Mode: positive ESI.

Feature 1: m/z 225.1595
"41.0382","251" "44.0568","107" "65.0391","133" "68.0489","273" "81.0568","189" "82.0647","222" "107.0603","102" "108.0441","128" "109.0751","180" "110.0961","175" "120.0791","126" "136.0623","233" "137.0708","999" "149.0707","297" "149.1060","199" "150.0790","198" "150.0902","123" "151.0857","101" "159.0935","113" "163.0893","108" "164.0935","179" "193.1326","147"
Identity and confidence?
Ion C12H21N2O2+, likely [M+H]+ of C12H20N2O2; structure open. Retention 8.3 min.
Chance of each structure for C12H20N2O2 [M+H]+: Aspergillic acid, CCC(C)c1cnc(CC(C)C)c(=O)n1O: 0.50; 3,6-di(butan-2-yl)-1-hydroxypyrazin-2-one, CCC(C)c1ncc(C(C)CC)n(O)c1=O: 0.09; not listed: 0.41
Annotated peaks: 41.0382 = C3H5+ (loss of C9H16N2O2); 65.0391 = C5H5+ (loss of C7H16N2O2); 68.0489 = C4H6N+ (loss of C8H15NO2); 82.0647 = C5H8N+ (loss of C7H13NO2); 107.0603 = C6H7N2+ (loss of C6H14O2); 108.0441 = C6H6NO+ (loss of C6H15NO); 109.0751 = C6H9N2+ (loss of C6H12O2); 110.0961 = C7H12N+ (loss of C5H9NO2); 136.0623 = C7H8N2O+•; 137.0708 = C7H9N2O+ (loss of C5H12O); 150.0790 = C8H10N2O+•; 150.0902 = C9H12NO+ (loss of C3H9NO); 151.0857 = C8H11N2O+ (loss of C4H10O); 164.0935 = C9H12N2O+•; 193.1326 = C11H17N2O+ (loss of CH4O)

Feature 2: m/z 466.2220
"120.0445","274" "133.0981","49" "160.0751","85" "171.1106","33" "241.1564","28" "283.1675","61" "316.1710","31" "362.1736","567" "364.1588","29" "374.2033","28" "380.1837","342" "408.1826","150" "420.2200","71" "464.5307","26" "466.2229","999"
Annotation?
Ion formula probably C27H32NO6+. Retention 8.3 min.
Annotated peaks: 120.0445 = C7H6NO+; 160.0751 = C10H10NO+; 283.1675 = C19H23O2+ (loss of C8H9NO4); 362.1736 = C23H24NO3+ (loss of C4H8O3); 380.1837 = C23H26NO4+ (loss of C4H6O2); 466.2229 = C27H32NO6+ precursor

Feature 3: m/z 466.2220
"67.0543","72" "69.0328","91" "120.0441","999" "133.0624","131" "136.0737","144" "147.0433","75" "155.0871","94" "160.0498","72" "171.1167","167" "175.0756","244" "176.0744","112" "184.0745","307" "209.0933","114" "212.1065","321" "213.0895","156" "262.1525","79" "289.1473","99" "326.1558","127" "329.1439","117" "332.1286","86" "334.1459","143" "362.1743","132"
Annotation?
Small ions: 171.1167 C13H15+, 67.0543 C5H7+. Retention 8.3 min.

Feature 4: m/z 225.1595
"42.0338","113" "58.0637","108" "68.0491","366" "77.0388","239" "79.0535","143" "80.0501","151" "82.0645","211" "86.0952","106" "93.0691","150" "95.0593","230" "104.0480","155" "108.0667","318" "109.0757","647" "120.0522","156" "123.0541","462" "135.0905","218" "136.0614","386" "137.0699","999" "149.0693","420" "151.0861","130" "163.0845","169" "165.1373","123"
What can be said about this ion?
Ion C12H21N2O2+, likely [M+H]+ of C12H20N2O2; structure open. Retention 8.3 min.
Chance of each structure for C12H20N2O2 [M+H]+: Aspergillic acid, CCC(C)c1cnc(CC(C)C)c(=O)n1O: 0.50; 3,6-di(butan-2-yl)-1-hydroxypyrazin-2-one, CCC(C)c1ncc(C(C)CC)n(O)c1=O: 0.09; not listed: 0.41
Annotated peaks: 42.0338 = C2H4N+ (loss of C10H17NO2); 68.0491 = C4H6N+ (loss of C8H15NO2); 77.0388 = C6H5+ (loss of C6H16N2O2); 79.0535 = C6H7+ (loss of C6H14N2O2); 80.0501 = C5H6N+ (loss of C7H15NO2); 82.0645 = C5H8N+ (loss of C7H13NO2); 93.0691 = C7H9+ (loss of C5H12N2O2); 95.0593 = C5H7N2+ (loss of C7H14O2); 109.0757 = C6H9N2+ (loss of C6H12O2); 123.0541 = C6H7N2O+ (loss of C6H14O); 135.0905 = C8H11N2+ (loss of C4H10O2); 137.0699 = C7H9N2O+ (loss of C5H12O); 151.0861 = C8H11N2O+ (loss of C4H10O); 165.1373 = C10H17N2+ (loss of C2H4O2)

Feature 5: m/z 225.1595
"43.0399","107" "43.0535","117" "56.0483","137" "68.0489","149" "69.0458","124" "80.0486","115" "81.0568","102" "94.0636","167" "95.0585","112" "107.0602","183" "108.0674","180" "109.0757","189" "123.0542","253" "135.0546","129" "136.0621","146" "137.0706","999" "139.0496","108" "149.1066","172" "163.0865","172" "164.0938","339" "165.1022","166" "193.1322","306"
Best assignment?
Ion C12H21N2O2+, likely [M+H]+ of C12H20N2O2; structure open. Retention 8.4 min.
Chance of each structure for C12H20N2O2 [M+H]+: Aspergillic acid, CCC(C)c1cnc(CC(C)C)c(=O)n1O: 0.50; 3,6-di(butan-2-yl)-1-hydroxypyrazin-2-one, CCC(C)c1ncc(C(C)CC)n(O)c1=O: 0.09; not listed: 0.41
Annotated peaks: 43.0535 = C3H7+ (loss of C9H14N2O2); 68.0489 = C4H6N+ (loss of C8H15NO2); 80.0486 = C5H6N+ (loss of C7H15NO2); 107.0602 = C6H7N2+ (loss of C6H14O2); 108.0674 = C6H8N2+•; 109.0757 = C6H9N2+ (loss of C6H12O2); 123.0542 = C6H7N2O+ (loss of C6H14O); 136.0621 = C7H8N2O+•; 137.0706 = C7H9N2O+ (loss of C5H12O); 139.0496 = C6H7N2O2+ (loss of C6H14); 149.1066 = C9H13N2+ (loss of C3H8O2); 163.0865 = C9H11N2O+ (loss of C3H10O); 164.0938 = C9H12N2O+•; 165.1022 = C9H13N2O+ (loss of C3H8O); 193.1322 = C11H17N2O+ (loss of CH4O)

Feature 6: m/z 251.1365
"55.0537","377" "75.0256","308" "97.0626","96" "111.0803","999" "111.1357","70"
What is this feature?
Small ions: 111.0803 C7H11O+, 55.0537 C4H7+. Retention 8.4 min.

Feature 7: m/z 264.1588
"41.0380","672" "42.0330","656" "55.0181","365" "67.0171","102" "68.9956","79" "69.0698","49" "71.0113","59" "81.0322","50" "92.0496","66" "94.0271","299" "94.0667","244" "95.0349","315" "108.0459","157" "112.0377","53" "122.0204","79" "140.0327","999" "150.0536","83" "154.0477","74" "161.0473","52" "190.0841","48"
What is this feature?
Ion C15H22NO3+, likely [M+H]+ of C15H21NO3; structure open. Retention 8.4 min.

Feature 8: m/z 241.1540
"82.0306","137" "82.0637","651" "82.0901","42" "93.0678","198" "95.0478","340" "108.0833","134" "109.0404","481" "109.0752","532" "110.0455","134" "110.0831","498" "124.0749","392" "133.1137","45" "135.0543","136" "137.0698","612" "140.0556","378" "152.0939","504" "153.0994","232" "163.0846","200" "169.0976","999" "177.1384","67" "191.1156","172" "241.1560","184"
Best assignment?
Ion formula probably C12H21N2O3+. Retention 8.4 min.
Annotated peaks: 109.0752 = C6H9N2+ (loss of C6H12O3); 124.0749 = C7H10NO+ (loss of C5H11NO2); 137.0698 = C7H9N2O+ (loss of C5H12O2); 152.0939 = C8H12N2O+•; 169.0976 = C8H13N2O2+ (loss of C4H8O); 177.1384 = C11H17N2+ (loss of CH2O2 + H2O); 241.1560 = C12H21N2O3+ precursor

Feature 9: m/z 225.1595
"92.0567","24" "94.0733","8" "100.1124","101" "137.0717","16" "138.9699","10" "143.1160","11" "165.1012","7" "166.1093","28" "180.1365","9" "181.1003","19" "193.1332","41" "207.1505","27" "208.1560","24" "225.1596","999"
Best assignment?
Ion formula probably C12H21N2O2+. Retention 8.4 min.
Chance of each structure for C12H20N2O2 [M+H]+: N-[6-(prop-2-enoylamino)hexyl]prop-2-enamide, C=CC(=O)NCCCCCCNC(=O)C=C: 0.11; not listed: 0.89
Annotated peaks: 100.1124 = C6H14N+ (loss of C6H7NO2); 165.1012 = C9H13N2O+ (loss of C3H8O); 166.1093 = C9H14N2O+•; 193.1332 = C11H17N2O+ (loss of CH4O); 208.1560 = C12H20N2O+•; 225.1596 = C12H21N2O2+ precursor

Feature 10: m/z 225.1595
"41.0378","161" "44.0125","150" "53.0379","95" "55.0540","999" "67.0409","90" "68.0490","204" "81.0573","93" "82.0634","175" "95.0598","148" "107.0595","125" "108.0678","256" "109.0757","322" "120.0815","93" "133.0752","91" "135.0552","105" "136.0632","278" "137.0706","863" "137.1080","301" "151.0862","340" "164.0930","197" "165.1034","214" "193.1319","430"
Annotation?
Ion formula probably C12H21N2O2+. Retention 8.4 min.
Chance of each structure for C12H20N2O2 [M+H]+: Aspergillic acid, CCC(C)c1cnc(CC(C)C)c(=O)n1O: 0.33; Deoxyneo-beta-hydroxyaspergillic acid, CC(C)Cc1ncc(CC(C)(C)O)[nH]c1=O: 0.10; not listed: 0.57
Annotated peaks: 41.0378 = C3H5+ (loss of C9H16N2O2); 44.0125 = CH2NO+ (loss of C11H19NO); 53.0379 = C4H5+ (loss of C8H16N2O2); 55.0540 = C4H7+ (loss of C8H14N2O2); 68.0490 = C4H6N+ (loss of C8H15NO2); 95.0598 = C5H7N2+ (loss of C7H14O2); 107.0595 = C6H7N2+ (loss of C6H14O2); 108.0678 = C6H8N2+•; 109.0757 = C6H9N2+ (loss of C6H12O2); 120.0815 = C8H10N+ (loss of C4H11NO2); 136.0632 = C7H8N2O+•; 137.0706 = C7H9N2O+ (loss of C5H12O); 137.1080 = C8H13N2+ (loss of C4H8O2); 151.0862 = C8H11N2O+ (loss of C4H10O)

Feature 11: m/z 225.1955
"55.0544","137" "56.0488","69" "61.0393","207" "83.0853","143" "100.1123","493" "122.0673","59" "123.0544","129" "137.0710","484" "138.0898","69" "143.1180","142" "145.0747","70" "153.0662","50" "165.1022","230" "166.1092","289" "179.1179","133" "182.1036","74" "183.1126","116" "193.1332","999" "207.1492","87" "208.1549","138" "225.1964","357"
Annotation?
The ion is C13H25N2O+. Retention 8.4 min.

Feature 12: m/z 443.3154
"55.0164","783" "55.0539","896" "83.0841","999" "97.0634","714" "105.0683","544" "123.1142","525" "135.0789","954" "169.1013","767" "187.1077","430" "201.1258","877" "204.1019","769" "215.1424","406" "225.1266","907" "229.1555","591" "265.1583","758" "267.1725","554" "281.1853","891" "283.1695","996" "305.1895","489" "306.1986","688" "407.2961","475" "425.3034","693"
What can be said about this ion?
Ion formula probably C28H43O4+. Retention 8.4 min.

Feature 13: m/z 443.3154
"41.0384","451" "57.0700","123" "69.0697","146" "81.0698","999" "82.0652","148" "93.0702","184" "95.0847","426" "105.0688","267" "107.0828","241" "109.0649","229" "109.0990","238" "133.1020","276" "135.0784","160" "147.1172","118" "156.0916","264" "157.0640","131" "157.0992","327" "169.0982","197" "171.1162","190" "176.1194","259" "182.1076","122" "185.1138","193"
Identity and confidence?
Ion formula probably C28H43O4+. Retention 8.5 min.
Annotated peaks: 41.0384 = C3H5+; 57.0700 = C4H9+; 69.0697 = C5H9+; 81.0698 = C6H9+; 93.0702 = C7H9+; 95.0847 = C7H11+; 105.0688 = C8H9+; 109.0649 = C7H9O+; 147.1172 = C11H15+; 157.0640 = C11H9O+; 171.1162 = C13H15+; 176.1194 = C12H16O+•

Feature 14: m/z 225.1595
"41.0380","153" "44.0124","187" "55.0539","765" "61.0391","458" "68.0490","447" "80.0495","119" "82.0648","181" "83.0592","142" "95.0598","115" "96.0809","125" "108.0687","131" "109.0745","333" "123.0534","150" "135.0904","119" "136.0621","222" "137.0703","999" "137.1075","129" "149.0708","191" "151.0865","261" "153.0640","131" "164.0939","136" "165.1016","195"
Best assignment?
Ion C12H21N2O2+, likely [M+H]+ of C12H20N2O2; structure open. Retention 8.5 min.
Chance of each structure for C12H20N2O2 [M+H]+: Aspergillic acid, CCC(C)c1cnc(CC(C)C)c(=O)n1O: 0.50; 3,6-di(butan-2-yl)-1-hydroxypyrazin-2-one, CCC(C)c1ncc(C(C)CC)n(O)c1=O: 0.09; not listed: 0.41
Annotated peaks: 41.0380 = C3H5+ (loss of C9H16N2O2); 44.0124 = CH2NO+ (loss of C11H19NO); 55.0539 = C4H7+ (loss of C8H14N2O2); 68.0490 = C4H6N+ (loss of C8H15NO2); 80.0495 = C5H6N+ (loss of C7H15NO2); 82.0648 = C5H8N+ (loss of C7H13NO2); 95.0598 = C5H7N2+ (loss of C7H14O2); 96.0809 = C6H10N+ (loss of C6H11NO2); 108.0687 = C6H8N2+•; 135.0904 = C8H11N2+ (loss of C4H10O2); 136.0621 = C7H8N2O+•; 137.0703 = C7H9N2O+ (loss of C5H12O); 137.1075 = C8H13N2+ (loss of C4H8O2); 151.0865 = C8H11N2O+ (loss of C4H10O); 164.0939 = C9H12N2O+•; 165.1016 = C9H13N2O+ (loss of C3H8O)

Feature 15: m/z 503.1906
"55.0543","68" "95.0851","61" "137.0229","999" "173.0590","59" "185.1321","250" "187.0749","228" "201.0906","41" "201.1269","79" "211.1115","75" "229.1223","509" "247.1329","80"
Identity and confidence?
Ion formula probably C26H31O10+. Retention 8.5 min.
Annotated peaks: 55.0543 = C4H7+; 95.0851 = C7H11+; 137.0229 = C7H5O3+; 173.0590 = C11H9O2+; 185.1321 = C14H17+; 187.0749 = C12H11O2+; 201.0906 = C13H13O2+; 201.1269 = C14H17O+; 211.1115 = C15H15O+; 229.1223 = C15H17O2+; 247.1329 = C15H19O3+

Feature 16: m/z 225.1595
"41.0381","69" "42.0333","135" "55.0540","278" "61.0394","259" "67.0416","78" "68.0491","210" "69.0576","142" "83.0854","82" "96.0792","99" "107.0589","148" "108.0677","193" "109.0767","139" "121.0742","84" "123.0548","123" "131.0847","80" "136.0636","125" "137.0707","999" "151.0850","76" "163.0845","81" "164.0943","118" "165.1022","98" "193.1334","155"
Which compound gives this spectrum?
Ion C12H21N2O2+, likely [M+H]+ of C12H20N2O2; structure open. Retention 8.5 min.
Chance of each structure for C12H20N2O2 [M+H]+: Aspergillic acid, CCC(C)c1cnc(CC(C)C)c(=O)n1O: 0.50; 3,6-di(butan-2-yl)-1-hydroxypyrazin-2-one, CCC(C)c1ncc(C(C)CC)n(O)c1=O: 0.09; not listed: 0.41
Annotated peaks: 41.0381 = C3H5+ (loss of C9H16N2O2); 42.0333 = C2H4N+ (loss of C10H17NO2); 55.0540 = C4H7+ (loss of C8H14N2O2); 68.0491 = C4H6N+ (loss of C8H15NO2); 83.0854 = C6H11+ (loss of C6H10N2O2); 108.0677 = C6H8N2+•; 109.0767 = C6H9N2+ (loss of C6H12O2); 123.0548 = C6H7N2O+ (loss of C6H14O); 131.0847 = C10H11+ (loss of C2H10N2O2); 136.0636 = C7H8N2O+•; 137.0707 = C7H9N2O+ (loss of C5H12O); 164.0943 = C9H12N2O+•; 165.1022 = C9H13N2O+ (loss of C3H8O); 193.1334 = C11H17N2O+ (loss of CH4O)

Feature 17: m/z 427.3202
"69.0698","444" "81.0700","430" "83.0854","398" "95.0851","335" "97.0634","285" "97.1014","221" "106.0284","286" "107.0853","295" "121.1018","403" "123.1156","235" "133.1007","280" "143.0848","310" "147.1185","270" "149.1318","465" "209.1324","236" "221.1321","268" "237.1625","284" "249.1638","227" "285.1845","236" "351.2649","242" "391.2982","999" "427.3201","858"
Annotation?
Ion formula probably C28H43O3+. Retention 8.5 min.
Annotated peaks: 69.0698 = C5H9+; 81.0700 = C6H9+; 83.0854 = C6H11+; 95.0851 = C7H11+; 97.1014 = C7H13+; 107.0853 = C8H11+; 121.1018 = C9H13+; 123.1156 = C9H15+; 133.1007 = C10H13+; 143.0848 = C11H11+; 149.1318 = C11H17+; 209.1324 = C16H17+; 221.1321 = C17H17+; 237.1625 = C18H21+ (loss of C10H22O3); 285.1845 = C19H25O2+ (loss of C9H18O); 391.2982 = C28H39O+ (loss of 2 H2O); 427.3201 = C28H43O3+ precursor

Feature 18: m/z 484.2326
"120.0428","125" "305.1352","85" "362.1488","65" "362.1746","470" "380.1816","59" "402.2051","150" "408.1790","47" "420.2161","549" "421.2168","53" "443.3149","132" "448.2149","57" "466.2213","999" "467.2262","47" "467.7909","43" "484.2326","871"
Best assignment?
Ion C27H34NO7+, likely [M+H]+ of C27H33NO7; structure open. Likely class: Steroids and steroid derivatives. Retention 8.5 min.
Chance of each structure for C27H33NO7 [M+H]+: CC1(C)OC23CCC4(C)C(O)(CCC(CC(=O)c5ccccc5N)C4(C)C(=O)O)C2=CC(=O)C1O3: 0.38; not listed: 0.62
Annotated peaks: 362.1746 = C23H24NO3+ (loss of C4H10O4); 402.2051 = C26H28NO3+ (loss of CH6O4); 408.1790 = C24H26NO5+ (loss of C3H8O2); 420.2161 = C26H30NO4+ (loss of CH2O2 + H2O); 466.2213 = C27H32NO6+ (loss of H2O); 484.2326 = C27H34NO7+ precursor

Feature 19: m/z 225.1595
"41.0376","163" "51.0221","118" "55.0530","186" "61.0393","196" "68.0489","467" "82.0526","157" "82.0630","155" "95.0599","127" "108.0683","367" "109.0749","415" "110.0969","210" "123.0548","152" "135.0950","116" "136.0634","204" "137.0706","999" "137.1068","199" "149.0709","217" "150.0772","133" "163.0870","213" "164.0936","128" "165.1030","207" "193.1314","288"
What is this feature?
Ion C12H21N2O2+, likely [M+H]+ of C12H20N2O2; structure open. Retention 8.6 min.
Chance of each structure for C12H20N2O2 [M+H]+: Aspergillic acid, CCC(C)c1cnc(CC(C)C)c(=O)n1O: 0.50; 3,6-di(butan-2-yl)-1-hydroxypyrazin-2-one, CCC(C)c1ncc(C(C)CC)n(O)c1=O: 0.09; not listed: 0.41
Annotated peaks: 41.0376 = C3H5+ (loss of C9H16N2O2); 51.0221 = C4H3+ (loss of C8H18N2O2); 68.0489 = C4H6N+ (loss of C8H15NO2); 95.0599 = C5H7N2+ (loss of C7H14O2); 108.0683 = C6H8N2+•; 109.0749 = C6H9N2+ (loss of C6H12O2); 110.0969 = C7H12N+ (loss of C5H9NO2); 123.0548 = C6H7N2O+ (loss of C6H14O); 136.0634 = C7H8N2O+•; 137.0706 = C7H9N2O+ (loss of C5H12O); 137.1068 = C8H13N2+ (loss of C4H8O2); 163.0870 = C9H11N2O+ (loss of C3H10O); 164.0936 = C9H12N2O+•

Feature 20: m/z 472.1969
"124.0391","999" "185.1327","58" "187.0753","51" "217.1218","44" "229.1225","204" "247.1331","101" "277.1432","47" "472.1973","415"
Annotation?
Tentatively CC(=O)OCC1(C)CCCC2(COC(C)=O)C3=C(CC(OC(=O)c4cccnc4)C12)C(=O)OC3 (C25H29NO8, [M+H]+). Retention 8.6 min.
Chance of each structure for C25H29NO8 [M+H]+: CC(=O)OCC1(C)CCCC2(COC(C)=O)C3=C(CC(OC(=O)c4cccnc4)C12)C(=O)OC3: 0.64; not listed: 0.36
Annotated peaks: 124.0391 = C6H6NO2+; 185.1327 = C14H17+; 187.0753 = C12H11O2+; 217.1218 = C14H17O2+; 229.1225 = C15H17O2+; 247.1331 = C15H19O3+; 277.1432 = C16H21O4+ (loss of C9H9NO4); 472.1973 = C25H30NO8+ precursor

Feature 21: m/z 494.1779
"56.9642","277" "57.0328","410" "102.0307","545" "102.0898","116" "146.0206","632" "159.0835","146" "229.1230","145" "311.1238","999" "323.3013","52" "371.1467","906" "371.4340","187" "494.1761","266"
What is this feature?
Tentatively CC(=O)OCC1(C)CCCC2(COC(C)=O)C3=C(CC(OC(=O)c4cccnc4)C12)C(=O)OC3 (C25H29NO8, [M+Na]+). This ion alone may not settle the call. Retention 8.6 min.
Annotated peaks: 57.0328 = C3H5O+; 102.0307 = C5H5NNa+; 146.0206 = C6H5NNaO2+; 229.1230 = C15H17O2+; 311.1238 = C17H20NaO4+ (loss of C8H9NO4); 494.1761 = C25H29NNaO8+ precursor

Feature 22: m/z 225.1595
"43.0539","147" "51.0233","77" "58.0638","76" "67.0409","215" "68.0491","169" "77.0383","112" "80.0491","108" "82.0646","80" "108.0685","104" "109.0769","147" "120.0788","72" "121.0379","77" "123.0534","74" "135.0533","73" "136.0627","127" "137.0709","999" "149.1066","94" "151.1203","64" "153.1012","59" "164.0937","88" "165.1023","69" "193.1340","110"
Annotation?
Ion C12H21N2O2+, likely [M+H]+ of C12H20N2O2; structure open. Retention 8.6 min.
Chance of each structure for C12H20N2O2 [M+H]+: Aspergillic acid, CCC(C)c1cnc(CC(C)C)c(=O)n1O: 0.50; 3,6-di(butan-2-yl)-1-hydroxypyrazin-2-one, CCC(C)c1ncc(C(C)CC)n(O)c1=O: 0.09; not listed: 0.41
Annotated peaks: 43.0539 = C3H7+ (loss of C9H14N2O2); 51.0233 = C4H3+ (loss of C8H18N2O2); 68.0491 = C4H6N+ (loss of C8H15NO2); 77.0383 = C6H5+ (loss of C6H16N2O2); 80.0491 = C5H6N+ (loss of C7H15NO2); 82.0646 = C5H8N+ (loss of C7H13NO2); 108.0685 = C6H8N2+•; 136.0627 = C7H8N2O+•; 137.0709 = C7H9N2O+ (loss of C5H12O); 149.1066 = C9H13N2+ (loss of C3H8O2); 153.1012 = C8H13N2O+ (loss of C4H8O); 165.1023 = C9H13N2O+ (loss of C3H8O); 193.1340 = C11H17N2O+ (loss of CH4O)

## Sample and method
Species: Aspergillus section Flavi
Acquired on: Agilent Quadrupole Time-of-Flight LC/MS
Study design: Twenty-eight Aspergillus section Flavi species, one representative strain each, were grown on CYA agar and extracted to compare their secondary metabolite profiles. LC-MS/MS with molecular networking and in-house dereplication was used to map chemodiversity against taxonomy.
Sample metadata: medium: Czapek yeast agar (CYA); material: agar culture plugs; time: 7 days; extract: isopropanol:ethyl acetate (1:3) with 1% formic acid
Title: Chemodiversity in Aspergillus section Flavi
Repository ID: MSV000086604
